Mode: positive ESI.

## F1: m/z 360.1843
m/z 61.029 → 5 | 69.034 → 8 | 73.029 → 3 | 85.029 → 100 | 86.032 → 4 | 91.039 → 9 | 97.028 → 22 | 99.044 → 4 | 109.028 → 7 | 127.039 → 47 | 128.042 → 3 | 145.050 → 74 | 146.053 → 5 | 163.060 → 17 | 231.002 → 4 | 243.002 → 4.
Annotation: Likely formula C13H26O10 ([M+NH4]+, ion C13H30NO10+). Estimated probability 0.85. RT = 0.2 min.
Annotated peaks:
  61.029: C2H5O2+
  69.034: C4H5O+
  85.029: C4H5O2+
  91.039: C3H7O3+
  97.028: C5H5O2+
  99.044: C5H7O2+
  109.028: C6H5O2+
  127.039: C6H7O3+
  145.050: C6H9O4+
  163.060: C6H11O5+

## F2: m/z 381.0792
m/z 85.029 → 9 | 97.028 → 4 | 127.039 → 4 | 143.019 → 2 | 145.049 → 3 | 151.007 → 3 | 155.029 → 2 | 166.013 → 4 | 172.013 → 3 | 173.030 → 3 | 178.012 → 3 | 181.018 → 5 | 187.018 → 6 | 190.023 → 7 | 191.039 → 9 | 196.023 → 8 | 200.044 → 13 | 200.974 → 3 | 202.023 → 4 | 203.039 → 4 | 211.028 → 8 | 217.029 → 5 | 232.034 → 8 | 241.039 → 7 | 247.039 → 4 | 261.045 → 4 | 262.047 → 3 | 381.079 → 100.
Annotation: Ion formula probably C12H22KO11+. A better scan would help confirm this. Estimated probability 0.76. RT = 0.3 min.
Annotated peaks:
  85.029: C4H5O2+
  97.028: C5H5O2+
  127.039: C6H7O3+
  143.019: C2H7O7+
  145.049: C6H9O4+
  173.030: C3H9O8+
  203.039: C4H11O9+
  261.045: C6H13O11+
  381.079: precursor

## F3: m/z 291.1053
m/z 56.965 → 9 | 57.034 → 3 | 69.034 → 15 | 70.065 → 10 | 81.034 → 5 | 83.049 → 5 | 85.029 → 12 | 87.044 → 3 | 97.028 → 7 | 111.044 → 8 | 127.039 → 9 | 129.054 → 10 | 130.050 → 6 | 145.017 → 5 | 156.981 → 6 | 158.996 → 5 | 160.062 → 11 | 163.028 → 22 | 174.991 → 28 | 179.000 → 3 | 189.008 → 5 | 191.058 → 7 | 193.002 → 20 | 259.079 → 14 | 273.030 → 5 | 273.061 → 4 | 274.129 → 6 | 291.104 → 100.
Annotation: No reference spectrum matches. Formula: undetermined. Precursor loses CH4O to 259.079. By mass alone: 130.050 C5H8NO3+, 87.044 C4H7O2+, 85.029 C4H5O2+, 70.065 C4H8N+, 57.034 C3H5O+. RT = 0.4 min

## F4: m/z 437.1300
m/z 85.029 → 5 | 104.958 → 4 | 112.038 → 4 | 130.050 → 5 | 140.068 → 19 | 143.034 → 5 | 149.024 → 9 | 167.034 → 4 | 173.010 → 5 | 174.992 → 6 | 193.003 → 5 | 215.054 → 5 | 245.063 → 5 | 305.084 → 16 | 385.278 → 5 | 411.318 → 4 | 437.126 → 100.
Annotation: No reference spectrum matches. Formula: undetermined. By mass alone: 130.050 C5H8NO3+, 85.029 C4H5O2+. RT = 0.4 min

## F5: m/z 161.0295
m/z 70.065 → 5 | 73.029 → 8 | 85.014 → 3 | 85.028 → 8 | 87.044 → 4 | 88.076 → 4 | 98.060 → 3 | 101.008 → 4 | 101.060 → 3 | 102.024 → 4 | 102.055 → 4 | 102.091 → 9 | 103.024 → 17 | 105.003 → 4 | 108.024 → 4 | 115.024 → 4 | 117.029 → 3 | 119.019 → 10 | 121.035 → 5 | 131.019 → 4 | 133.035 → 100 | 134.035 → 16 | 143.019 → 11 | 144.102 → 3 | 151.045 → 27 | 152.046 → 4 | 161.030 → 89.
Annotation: Likely magnesium adduct ion: MgC4H9O5+. A better scan would help confirm this. Estimated probability 0.92. RT = 0.3 min

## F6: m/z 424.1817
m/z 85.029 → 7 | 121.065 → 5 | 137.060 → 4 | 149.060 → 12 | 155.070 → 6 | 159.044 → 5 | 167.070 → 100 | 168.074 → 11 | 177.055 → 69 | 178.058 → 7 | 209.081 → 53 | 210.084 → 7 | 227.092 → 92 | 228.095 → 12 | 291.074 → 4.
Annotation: [M+NH4]+ of C17H26O11; a weak lead is COc1cc(C(O)C(CO)OC2OC(CO)C(O)C(O)C2O)cc(OC)c1O or something close to it. Estimated probability 0.51. RT = 0.4 min.
Possible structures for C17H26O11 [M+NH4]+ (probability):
  COc1cc(C(O)C(O)CO)cc(OC)c1OC1OC(CO)C(O)C(O)C1O: 0.15
  COc1cc(C(O)C(CO)OC2OC(CO)C(O)C(O)C2O)cc(OC)c1O: 0.13
  COc1cc(C(OC2OC(CO)C(O)C(O)C2O)C(O)CO)cc(OC)c1O: 0.12
  COc1cc(C(O)C(O)COC2OC(CO)C(O)C(O)C2O)cc(OC)c1O: 0.03
  not listed: 0.57
Annotated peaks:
  85.029: C4H5O2+
  121.065: C8H9O+
  137.060: C8H9O2+
  149.060: C9H9O2+
  155.070: C8H11O3+
  159.044: C10H7O2+
  167.070: C9H11O3+
  177.055: C10H9O3+
  209.081: C11H13O4+
  227.092: C11H15O5+

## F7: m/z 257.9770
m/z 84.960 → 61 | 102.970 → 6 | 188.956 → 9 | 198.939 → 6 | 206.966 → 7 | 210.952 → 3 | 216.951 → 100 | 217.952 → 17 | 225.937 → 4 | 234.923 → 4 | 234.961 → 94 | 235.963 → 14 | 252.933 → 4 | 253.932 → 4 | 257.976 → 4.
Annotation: Reads as inorganic or metal-containing ion. Estimated probability 0.80. RT = 0.2 min

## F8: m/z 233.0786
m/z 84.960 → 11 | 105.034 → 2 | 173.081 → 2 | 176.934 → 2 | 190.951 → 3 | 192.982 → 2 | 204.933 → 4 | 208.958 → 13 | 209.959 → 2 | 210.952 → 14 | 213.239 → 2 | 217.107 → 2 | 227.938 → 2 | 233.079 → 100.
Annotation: Composition C11H14NaO4+; not identified further. Another ion of the same compound would help confirm this. RT = 0.2 min

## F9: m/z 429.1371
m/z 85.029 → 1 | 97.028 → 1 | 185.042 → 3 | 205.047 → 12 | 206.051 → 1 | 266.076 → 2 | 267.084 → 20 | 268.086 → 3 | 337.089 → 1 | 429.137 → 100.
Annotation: [M+Na]+ of C17H26O11; a weak lead is COc1cc(C(O)C(O)CO)cc(OC)c1OC1OC(CO)C(O)C(O)C1O or something close to it. Likely class: Organooxygen compounds. Estimated probability 0.69. RT = 0.4 min.
Possible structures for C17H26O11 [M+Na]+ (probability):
  COc1cc(C(O)C(O)CO)cc(OC)c1OC1OC(CO)C(O)C(O)C1O: 0.69
  not listed: 0.31
Annotated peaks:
  185.042: C6H10NaO5+
  205.047: C9H10NaO4+
  266.076: C11H15NaO6+•
  267.084: C11H16NaO6+
  429.137: precursor

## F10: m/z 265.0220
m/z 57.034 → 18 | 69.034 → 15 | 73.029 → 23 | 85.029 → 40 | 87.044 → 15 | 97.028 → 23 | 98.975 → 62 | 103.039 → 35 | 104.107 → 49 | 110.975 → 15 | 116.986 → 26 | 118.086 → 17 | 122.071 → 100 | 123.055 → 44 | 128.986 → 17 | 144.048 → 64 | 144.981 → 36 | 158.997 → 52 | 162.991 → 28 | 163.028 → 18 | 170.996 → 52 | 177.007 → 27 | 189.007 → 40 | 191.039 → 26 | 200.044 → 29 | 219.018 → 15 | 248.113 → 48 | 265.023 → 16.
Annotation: Likely calcium adduct ion: CaC7H13O8+. A better scan would help confirm this. Estimated probability 0.92. RT = 0.3 min

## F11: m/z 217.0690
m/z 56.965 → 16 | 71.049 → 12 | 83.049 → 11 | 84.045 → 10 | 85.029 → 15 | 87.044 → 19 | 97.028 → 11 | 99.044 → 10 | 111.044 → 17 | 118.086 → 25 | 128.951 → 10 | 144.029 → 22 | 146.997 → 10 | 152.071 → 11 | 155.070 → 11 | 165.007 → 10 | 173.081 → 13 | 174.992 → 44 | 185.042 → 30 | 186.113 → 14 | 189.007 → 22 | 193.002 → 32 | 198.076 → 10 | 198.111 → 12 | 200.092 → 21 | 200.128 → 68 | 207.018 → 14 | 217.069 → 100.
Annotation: Ion formula probably C7H14NaO6+. RT = 0.4 min

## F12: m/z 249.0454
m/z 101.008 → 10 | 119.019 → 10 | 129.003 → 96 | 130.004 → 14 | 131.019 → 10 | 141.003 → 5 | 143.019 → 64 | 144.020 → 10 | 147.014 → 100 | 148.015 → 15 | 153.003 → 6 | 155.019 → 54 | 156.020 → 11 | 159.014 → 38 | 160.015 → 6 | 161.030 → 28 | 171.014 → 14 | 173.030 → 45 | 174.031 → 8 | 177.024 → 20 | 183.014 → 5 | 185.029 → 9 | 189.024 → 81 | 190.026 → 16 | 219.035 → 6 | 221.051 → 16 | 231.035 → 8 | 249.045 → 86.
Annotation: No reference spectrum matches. Formula candidates: C6H9N4O7+ 0.13. Precursor loses CO to 221.051, C2H4O2 to 189.024. RT = 0.3 min

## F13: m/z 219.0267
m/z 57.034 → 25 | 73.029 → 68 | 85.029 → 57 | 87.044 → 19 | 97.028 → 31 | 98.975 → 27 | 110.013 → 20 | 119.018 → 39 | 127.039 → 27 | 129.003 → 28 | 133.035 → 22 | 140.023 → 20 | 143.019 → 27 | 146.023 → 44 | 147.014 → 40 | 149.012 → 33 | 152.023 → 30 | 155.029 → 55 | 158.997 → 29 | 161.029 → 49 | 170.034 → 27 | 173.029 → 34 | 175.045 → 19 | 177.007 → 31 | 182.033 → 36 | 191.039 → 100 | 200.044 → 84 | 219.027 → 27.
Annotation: Ion formula probably C6H12KO6+. A better scan would help confirm this. Much of the strong signal is not assigned to this ion. RT = 0.3 min

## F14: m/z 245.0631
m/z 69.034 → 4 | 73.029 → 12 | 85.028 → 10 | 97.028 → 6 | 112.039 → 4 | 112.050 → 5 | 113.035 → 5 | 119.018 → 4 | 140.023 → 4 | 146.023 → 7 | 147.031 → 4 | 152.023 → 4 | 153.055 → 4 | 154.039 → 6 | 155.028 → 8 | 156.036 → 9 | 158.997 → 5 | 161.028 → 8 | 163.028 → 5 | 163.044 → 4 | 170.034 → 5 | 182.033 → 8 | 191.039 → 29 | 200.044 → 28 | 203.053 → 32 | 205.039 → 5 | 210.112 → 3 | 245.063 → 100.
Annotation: Ion formula probably C8H14NaO7+. A better scan would help confirm this. RT = 0.3 min

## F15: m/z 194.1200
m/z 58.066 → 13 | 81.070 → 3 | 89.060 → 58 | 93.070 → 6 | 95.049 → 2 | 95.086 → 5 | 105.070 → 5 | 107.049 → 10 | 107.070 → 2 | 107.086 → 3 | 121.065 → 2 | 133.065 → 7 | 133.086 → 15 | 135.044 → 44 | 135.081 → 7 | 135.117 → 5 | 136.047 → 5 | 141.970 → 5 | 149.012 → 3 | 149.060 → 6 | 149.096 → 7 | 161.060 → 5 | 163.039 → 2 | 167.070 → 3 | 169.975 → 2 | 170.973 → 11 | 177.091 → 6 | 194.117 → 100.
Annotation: Likely formula C11H15NO2 ([M+H]+, ion C11H16NO2+). Estimated probability 0.85. RT = 0.2 min.
Annotated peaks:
  58.066: C3H8N+
  81.070: C6H9+
  93.070: C7H9+
  95.049: C6H7O+
  95.086: C7H11+
  105.070: C8H9+
  107.049: C7H7O+
  107.086: C8H11+
  121.065: C8H9O+
  133.065: C9H9O+
  135.044: C8H7O2+
  135.081: C9H11O+
  135.117: C10H15+
  149.060: C9H9O2+
  149.096: C10H13O+
  177.091: C11H13O2+
  194.117: precursor

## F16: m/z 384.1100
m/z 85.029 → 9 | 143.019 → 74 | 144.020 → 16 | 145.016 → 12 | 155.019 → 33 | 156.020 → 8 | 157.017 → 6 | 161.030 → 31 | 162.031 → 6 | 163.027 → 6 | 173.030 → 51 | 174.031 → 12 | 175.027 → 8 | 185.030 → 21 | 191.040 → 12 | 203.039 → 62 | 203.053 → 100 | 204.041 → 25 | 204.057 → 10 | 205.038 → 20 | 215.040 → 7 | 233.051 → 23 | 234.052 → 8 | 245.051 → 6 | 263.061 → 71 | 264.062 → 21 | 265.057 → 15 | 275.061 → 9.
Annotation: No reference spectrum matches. Formula candidates: C17H22NO7S+ 0.39. By mass alone: 85.029 C4H5O2+. RT = 0.3 min

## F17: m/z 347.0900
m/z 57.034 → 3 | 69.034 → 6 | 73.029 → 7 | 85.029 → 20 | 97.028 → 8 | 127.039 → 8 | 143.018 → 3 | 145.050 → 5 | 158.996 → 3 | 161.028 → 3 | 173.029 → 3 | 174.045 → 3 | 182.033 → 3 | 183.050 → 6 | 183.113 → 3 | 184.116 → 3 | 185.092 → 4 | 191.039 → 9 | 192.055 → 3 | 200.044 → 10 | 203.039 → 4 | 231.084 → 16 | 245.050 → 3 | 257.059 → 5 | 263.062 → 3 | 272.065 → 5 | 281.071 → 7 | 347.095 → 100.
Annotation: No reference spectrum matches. Formula: undetermined. By mass alone: 85.029 C4H5O2+, 73.029 C3H5O2+, 57.034 C3H5O+. RT = 0.3 min

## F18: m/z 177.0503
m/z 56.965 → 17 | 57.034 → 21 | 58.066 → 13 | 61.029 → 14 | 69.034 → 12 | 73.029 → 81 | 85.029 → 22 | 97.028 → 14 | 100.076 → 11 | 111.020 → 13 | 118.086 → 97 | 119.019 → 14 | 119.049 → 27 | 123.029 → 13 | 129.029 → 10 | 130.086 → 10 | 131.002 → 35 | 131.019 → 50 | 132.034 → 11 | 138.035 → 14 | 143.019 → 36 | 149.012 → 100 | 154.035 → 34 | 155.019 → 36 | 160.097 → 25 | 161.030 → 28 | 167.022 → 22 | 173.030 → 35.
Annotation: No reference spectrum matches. Formula: undetermined. By mass alone: 73.029 C3H5O2+, 61.029 C2H5O2+. RT = 0.3 min

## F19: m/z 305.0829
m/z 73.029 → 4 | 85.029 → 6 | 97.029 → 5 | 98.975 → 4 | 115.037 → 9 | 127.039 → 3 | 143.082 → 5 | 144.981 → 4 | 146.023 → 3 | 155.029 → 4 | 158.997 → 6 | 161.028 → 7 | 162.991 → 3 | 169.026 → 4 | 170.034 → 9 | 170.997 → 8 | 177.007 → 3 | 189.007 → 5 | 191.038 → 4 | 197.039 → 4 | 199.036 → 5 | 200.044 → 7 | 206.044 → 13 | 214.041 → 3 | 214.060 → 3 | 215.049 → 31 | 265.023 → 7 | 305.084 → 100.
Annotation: Ion formula probably C10H18NaO9+. A better scan would help confirm this. RT = 0.3 min

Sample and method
Source: Homo sapiens
Instrument: Q Exactive
Method: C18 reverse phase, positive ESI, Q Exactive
Time: day 3
Material: arm skin swab
Extract: ethanol-water (9:1)
Repository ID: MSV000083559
